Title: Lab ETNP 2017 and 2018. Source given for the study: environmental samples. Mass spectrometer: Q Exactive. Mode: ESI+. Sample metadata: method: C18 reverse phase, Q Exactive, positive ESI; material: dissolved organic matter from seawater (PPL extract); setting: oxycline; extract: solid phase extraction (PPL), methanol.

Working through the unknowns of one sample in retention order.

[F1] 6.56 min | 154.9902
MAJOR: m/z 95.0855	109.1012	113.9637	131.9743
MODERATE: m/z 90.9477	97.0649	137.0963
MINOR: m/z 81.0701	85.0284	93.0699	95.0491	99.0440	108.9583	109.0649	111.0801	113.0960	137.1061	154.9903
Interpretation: Probably not a sample metabolite as such: iron adduct ion, FeC4H7N2O+.

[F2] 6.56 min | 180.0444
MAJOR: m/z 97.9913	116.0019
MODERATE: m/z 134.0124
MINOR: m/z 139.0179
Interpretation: Probably not a sample metabolite as such: calcium adduct ion, CaC6H10N3O+.

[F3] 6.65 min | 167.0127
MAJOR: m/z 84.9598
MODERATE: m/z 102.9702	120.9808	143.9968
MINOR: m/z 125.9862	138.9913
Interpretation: Likely inorganic or metal-containing ion.

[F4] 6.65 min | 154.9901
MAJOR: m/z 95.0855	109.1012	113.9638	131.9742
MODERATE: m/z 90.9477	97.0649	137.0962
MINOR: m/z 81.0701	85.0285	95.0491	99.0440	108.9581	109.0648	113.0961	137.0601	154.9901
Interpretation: Probably not a sample metabolite as such: iron adduct ion, FeC4H7N2O+.

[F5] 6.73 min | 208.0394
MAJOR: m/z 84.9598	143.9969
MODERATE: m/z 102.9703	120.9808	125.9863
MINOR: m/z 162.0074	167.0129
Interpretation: Probably not a sample metabolite as such: calcium adduct ion, CaC7H10N3O2+.

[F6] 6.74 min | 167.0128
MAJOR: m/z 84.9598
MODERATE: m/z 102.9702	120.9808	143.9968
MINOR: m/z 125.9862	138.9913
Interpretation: Likely inorganic or metal-containing ion.

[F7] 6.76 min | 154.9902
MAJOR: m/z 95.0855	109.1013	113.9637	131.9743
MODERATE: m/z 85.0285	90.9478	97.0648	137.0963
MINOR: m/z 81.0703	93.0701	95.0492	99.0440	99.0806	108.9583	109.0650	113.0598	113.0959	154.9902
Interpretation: Probably not a sample metabolite as such: iron adduct ion, FeC4H7N2O+.

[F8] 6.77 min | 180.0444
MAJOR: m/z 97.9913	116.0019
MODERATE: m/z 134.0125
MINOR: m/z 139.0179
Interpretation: Probably not a sample metabolite as such: calcium adduct ion, CaC6H10N3O+.

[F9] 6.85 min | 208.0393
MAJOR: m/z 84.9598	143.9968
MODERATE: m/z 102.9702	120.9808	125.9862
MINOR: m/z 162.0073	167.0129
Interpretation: Probably not a sample metabolite as such: calcium adduct ion, CaC7H10N3O2+.

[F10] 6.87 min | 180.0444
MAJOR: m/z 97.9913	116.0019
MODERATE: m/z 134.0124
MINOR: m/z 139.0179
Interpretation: Probably not a sample metabolite as such: calcium adduct ion, CaC6H10N3O+.

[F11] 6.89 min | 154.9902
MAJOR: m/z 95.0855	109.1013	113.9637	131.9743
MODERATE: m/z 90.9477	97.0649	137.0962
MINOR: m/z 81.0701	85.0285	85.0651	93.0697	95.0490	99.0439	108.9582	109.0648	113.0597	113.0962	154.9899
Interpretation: Probably not a sample metabolite as such: iron adduct ion, FeC4H7N2O+.

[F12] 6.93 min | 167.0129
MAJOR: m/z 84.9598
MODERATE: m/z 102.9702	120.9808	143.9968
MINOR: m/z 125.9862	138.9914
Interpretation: Likely inorganic or metal-containing ion.

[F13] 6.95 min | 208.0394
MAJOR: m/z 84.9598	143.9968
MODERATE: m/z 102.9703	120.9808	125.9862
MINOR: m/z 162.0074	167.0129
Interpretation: Probably not a sample metabolite as such: calcium adduct ion, CaC7H10N3O2+.

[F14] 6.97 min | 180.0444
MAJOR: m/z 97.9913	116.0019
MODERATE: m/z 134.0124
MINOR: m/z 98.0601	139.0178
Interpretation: Probably not a sample metabolite as such: calcium adduct ion, CaC6H10N3O+.

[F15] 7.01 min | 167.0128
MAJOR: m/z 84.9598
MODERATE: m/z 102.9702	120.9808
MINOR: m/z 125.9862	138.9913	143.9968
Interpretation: Likely inorganic or metal-containing ion.

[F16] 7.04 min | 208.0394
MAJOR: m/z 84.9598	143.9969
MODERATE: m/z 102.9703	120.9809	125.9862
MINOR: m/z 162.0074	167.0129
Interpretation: Probably not a sample metabolite as such: calcium adduct ion, CaC7H10N3O2+.

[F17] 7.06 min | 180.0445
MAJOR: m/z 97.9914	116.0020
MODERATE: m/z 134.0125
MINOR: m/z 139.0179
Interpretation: Probably not a sample metabolite as such: calcium adduct ion, CaC6H10N3O+.

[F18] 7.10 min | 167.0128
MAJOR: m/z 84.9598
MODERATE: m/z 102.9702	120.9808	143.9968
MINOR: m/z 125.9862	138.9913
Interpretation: Likely inorganic or metal-containing ion.

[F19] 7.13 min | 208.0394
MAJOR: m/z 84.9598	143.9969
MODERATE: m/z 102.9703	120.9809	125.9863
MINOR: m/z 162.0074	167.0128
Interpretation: Probably not a sample metabolite as such: calcium adduct ion, CaC7H10N3O2+.

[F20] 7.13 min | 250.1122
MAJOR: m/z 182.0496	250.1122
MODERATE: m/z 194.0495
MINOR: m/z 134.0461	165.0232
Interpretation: Losses from the precursor: C4H8 to 194.0495, C5H8 to 182.0496. Peaks explained: 194.0495 C7H8N5S+, 182.0496 C6H8N5S+, 134.0461 C5H4N5+. [M+H]+ of C11H15N5S; best candidate, uncertain: N-(3-methylbut-2-enyl)-2-methylsulfanyl-7H-purin-6-amine, CSc1nc(NCC=C(C)C)c2[nH]cnc2n1.
Chance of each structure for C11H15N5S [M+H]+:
  N-(3-methylbut-2-enyl)-2-methylsulfanyl-7H-purin-6-amine, CSc1nc(NCC=C(C)C)c2[nH]cnc2n1 (0.61)
  something else (0.39)

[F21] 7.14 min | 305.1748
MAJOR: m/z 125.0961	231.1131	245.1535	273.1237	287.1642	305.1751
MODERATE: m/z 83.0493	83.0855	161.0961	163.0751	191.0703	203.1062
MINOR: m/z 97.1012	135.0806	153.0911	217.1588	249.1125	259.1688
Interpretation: Losses from the precursor: H2O to 287.1642, C2H4O2 to 245.1535. Fragments: 287.1642 C18H23O3+, 245.1535 C16H21O2+, 161.0961 C11H13O+, 125.0961 C8H13O+. Composition C18H25O4+; not identified further.

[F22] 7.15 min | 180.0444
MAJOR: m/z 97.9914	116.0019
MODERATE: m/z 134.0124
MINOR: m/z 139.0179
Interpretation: Probably not a sample metabolite as such: calcium adduct ion, CaC6H10N3O+.

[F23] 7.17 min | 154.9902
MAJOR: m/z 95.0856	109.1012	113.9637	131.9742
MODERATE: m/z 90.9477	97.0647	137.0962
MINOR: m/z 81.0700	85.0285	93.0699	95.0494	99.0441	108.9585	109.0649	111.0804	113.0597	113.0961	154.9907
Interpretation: Probably not a sample metabolite as such: iron adduct ion, FeC4H7N2O+.

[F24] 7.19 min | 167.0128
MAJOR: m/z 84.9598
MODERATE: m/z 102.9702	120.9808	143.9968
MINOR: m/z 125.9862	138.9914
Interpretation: Likely inorganic or metal-containing ion.

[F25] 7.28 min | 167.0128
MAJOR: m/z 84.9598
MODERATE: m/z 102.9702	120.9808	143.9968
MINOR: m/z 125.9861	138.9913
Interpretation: Likely inorganic or metal-containing ion.
